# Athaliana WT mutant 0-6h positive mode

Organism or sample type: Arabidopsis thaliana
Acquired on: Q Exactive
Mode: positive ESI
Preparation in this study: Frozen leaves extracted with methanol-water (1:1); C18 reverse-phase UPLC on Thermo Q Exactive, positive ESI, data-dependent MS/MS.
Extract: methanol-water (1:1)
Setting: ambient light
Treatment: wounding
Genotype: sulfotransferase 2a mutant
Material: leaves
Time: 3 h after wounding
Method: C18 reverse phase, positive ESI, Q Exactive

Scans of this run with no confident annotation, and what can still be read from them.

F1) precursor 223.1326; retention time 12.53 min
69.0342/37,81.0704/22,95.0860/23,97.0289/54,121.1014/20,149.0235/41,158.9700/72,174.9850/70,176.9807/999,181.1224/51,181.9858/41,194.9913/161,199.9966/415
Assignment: The ion is C13H19O3+. A better scan would help confirm this. Much of the strong signal is not assigned to this ion.

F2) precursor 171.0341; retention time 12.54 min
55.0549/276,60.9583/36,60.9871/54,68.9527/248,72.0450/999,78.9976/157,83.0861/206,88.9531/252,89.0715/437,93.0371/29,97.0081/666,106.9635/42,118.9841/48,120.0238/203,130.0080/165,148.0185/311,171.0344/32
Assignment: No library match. No formula scored well. Fragments with one fitting formula: 55.0549 C4H7+.

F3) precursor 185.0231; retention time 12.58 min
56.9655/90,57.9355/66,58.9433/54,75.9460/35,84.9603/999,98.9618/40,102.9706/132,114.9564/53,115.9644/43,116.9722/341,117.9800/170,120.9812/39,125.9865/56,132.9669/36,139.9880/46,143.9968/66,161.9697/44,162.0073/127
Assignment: Reads as inorganic or metal-containing ion. Confidence 0.80.
